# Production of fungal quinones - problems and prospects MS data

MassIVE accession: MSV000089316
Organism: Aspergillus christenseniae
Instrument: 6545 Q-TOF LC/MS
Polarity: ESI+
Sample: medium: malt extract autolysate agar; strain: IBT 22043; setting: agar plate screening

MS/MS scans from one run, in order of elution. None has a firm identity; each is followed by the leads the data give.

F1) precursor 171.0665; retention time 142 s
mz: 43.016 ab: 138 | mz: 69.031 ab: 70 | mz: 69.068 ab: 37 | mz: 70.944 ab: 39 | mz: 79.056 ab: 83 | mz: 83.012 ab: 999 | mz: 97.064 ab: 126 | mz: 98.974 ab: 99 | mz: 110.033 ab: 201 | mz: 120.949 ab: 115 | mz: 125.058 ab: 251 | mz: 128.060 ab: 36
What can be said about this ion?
Tentative composition C8H11O4+. This scan alone may not settle the call.
Annotated peaks: 83.012 = C4H3O2+ (C4H8O2 lost) | 97.064 = C6H9O+ (C2H2O3 lost) | 125.058 = C7H9O2+ (CH2O2 lost)

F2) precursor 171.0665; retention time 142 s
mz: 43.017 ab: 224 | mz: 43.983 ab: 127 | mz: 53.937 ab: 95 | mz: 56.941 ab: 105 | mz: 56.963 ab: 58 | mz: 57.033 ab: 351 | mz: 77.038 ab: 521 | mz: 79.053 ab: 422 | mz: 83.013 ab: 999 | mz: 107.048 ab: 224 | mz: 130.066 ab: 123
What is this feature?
Tentative composition C8H11O4+.
Annotated peaks: 43.017 = C2H3O+ | 57.033 = C3H5O+ | 77.038 = C6H5+ (C2H6O4 lost) | 79.053 = C6H7+ (C2H4O4 lost) | 83.013 = C4H3O2+ (C4H8O2 lost) | 107.048 = C7H7O+ (CH2O2 + H2O lost)
Structure candidates for C8H10O4 [M+H]+, most likely first: 11% Herierin III, Cc1oc(CO)cc(=O)c1CO | 89% not listed

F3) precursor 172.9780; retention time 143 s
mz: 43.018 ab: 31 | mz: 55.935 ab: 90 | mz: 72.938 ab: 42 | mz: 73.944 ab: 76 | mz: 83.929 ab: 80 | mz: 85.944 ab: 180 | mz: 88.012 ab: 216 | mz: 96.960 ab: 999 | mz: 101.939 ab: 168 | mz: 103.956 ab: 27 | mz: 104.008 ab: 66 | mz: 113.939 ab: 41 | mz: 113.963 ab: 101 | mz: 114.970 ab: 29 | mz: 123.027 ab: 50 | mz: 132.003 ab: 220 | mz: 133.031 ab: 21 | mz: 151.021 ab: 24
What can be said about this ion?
Reads as inorganic or metal-containing ion.

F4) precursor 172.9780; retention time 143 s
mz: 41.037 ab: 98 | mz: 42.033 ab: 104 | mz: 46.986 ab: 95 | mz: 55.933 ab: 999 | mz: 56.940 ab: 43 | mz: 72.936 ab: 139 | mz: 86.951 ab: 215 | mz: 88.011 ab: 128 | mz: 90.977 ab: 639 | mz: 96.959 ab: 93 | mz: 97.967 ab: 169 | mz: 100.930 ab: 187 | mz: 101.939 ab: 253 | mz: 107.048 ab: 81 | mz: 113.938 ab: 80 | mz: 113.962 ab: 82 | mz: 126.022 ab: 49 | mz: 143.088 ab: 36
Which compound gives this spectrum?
Reads as inorganic or metal-containing ion.

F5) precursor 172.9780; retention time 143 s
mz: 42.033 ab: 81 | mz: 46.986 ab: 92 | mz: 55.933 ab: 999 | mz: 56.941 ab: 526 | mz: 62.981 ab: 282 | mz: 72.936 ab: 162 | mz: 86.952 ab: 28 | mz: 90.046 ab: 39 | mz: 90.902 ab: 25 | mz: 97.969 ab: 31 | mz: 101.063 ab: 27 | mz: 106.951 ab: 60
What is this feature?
Reads as inorganic or metal-containing ion.

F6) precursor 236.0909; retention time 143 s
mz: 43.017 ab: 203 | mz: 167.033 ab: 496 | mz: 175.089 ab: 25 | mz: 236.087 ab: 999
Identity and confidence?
Tentative composition C10H15NNaO4+. This scan alone may not settle the call.
Annotated peaks: 43.017 = C2H3O+ | 167.033 = C8H7O4+ (C2H8NNa lost) | 236.087 = C10H15NNaO4+ precursor

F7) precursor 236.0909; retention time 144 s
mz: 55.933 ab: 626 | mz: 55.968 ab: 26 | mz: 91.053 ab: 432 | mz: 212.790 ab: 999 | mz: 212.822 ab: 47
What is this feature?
Tentative composition C10H15NNaO4+. This scan alone may not settle the call. Much of the strong signal is not assigned to this ion.

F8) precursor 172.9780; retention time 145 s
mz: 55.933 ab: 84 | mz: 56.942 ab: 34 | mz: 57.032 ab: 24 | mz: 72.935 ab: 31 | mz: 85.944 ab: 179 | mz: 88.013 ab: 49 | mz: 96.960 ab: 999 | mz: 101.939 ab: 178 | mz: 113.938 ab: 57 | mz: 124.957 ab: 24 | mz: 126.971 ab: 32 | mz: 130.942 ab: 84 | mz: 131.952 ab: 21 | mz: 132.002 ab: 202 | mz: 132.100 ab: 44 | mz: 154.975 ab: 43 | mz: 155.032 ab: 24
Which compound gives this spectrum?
Reads as inorganic or metal-containing ion.

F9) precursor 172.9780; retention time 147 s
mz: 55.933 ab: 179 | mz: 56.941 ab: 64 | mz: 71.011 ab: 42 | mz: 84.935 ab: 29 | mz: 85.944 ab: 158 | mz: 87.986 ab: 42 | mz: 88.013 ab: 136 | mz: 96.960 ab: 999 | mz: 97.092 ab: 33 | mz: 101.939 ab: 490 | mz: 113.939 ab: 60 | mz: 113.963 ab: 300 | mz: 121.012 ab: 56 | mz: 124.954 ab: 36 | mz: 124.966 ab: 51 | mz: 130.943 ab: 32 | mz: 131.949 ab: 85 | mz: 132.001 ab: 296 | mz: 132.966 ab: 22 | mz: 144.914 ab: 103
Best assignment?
Reads as inorganic or metal-containing ion.

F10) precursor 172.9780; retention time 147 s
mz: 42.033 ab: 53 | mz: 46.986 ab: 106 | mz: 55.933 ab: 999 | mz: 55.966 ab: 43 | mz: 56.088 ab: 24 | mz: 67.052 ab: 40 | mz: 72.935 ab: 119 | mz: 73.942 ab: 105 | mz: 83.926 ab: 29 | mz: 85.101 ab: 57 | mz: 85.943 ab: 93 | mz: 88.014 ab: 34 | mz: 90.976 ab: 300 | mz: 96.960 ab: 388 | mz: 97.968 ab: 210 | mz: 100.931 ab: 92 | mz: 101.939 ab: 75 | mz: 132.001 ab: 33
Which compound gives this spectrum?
Reads as inorganic or metal-containing ion.

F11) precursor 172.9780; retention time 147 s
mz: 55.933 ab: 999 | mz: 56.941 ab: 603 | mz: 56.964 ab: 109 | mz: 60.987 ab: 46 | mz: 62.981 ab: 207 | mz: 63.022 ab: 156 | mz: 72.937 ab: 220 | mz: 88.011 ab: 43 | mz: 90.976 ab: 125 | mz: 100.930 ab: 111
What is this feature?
Reads as inorganic or metal-containing ion.

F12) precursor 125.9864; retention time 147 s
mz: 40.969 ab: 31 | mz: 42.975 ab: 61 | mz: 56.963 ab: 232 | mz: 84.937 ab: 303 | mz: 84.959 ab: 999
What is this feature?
Reads as inorganic or metal-containing ion.

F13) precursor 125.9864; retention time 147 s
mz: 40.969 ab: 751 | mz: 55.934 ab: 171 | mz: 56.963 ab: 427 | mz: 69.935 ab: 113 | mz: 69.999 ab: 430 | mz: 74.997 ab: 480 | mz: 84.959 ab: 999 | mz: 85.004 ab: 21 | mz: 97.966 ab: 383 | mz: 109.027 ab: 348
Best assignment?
Reads as inorganic or metal-containing ion.

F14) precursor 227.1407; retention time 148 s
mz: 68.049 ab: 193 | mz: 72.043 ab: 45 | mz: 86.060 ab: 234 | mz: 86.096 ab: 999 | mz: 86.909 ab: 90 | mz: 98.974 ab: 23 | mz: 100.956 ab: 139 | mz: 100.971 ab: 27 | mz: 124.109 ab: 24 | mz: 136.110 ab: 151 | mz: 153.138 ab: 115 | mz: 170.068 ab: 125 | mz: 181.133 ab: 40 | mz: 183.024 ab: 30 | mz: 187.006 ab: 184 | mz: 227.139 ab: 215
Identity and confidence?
Tentatively cyclo(L-Leu-L-4-Hyp), CC(C)CC1NC(=O)C2CC(O)CN2C1=O or a related isomer (C11H18N2O3, [M+H]+). Class: Carboxylic acids and derivatives.
Annotated peaks: 68.049 = C4H6N+ | 72.043 = C3H6NO+ | 86.060 = C4H8NO+ | 86.096 = C5H12N+ | 136.110 = C9H14N+ (C2H5NO3 lost) | 153.138 = C9H17N2+ (C2H2O3 lost) | 170.068 = C7H10N2O3+• | 227.139 = C11H19N2O3+ precursor
Structure candidates for C11H18N2O3 [M+H]+, most likely first: 40% cyclo(L-Leu-L-4-Hyp), CC(C)CC1NC(=O)C2CC(O)CN2C1=O | 26% CC(C)CC1NC(=O)C2C(O)CCN2C1=O | 5% CCC(C)C1NC(=O)C2C(O)CCN2C1=O | 4% CCC(C)C1NC(=O)C2CCC(O)N2C1=O | 3% CC(C)CC1N=C(O)C2CCC(O)N2C1=O | 22% not listed

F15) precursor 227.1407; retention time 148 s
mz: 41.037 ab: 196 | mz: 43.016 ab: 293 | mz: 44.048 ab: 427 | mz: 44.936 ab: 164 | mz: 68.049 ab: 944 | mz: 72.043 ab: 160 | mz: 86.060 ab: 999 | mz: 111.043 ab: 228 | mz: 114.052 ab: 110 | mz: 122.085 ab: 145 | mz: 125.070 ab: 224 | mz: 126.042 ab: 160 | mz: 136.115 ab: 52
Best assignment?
Ion C11H19N2O3+, likely [M+H]+ of C11H18N2O3; structure open. Class: Carboxylic acids and derivatives.
Annotated peaks: 44.048 = C2H6N+ | 68.049 = C4H6N+ | 72.043 = C3H6NO+ | 86.060 = C4H8NO+ | 111.043 = C6H7O2+ | 125.070 = C6H9N2O+ | 126.042 = C5H6N2O2+•
Structure candidates for C11H18N2O3 [M+H]+, most likely first: 34% cyclo(L-Leu-L-4-Hyp), CC(C)CC1NC(=O)C2CC(O)CN2C1=O | 6% CC(C)CC1NC(=O)C2C(O)CCN2C1=O | 6% CC(C)CC1N=C(O)C2CCC(O)N2C1=O | 54% not listed

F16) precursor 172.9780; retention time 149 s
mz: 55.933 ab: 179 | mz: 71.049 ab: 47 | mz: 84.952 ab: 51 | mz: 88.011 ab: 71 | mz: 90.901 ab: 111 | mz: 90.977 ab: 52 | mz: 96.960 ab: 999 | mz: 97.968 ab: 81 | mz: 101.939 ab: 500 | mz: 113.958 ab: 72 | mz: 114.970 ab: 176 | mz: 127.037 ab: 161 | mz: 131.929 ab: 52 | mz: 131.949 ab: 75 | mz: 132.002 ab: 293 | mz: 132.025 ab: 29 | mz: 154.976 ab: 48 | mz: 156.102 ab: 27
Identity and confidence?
Reads as inorganic or metal-containing ion.
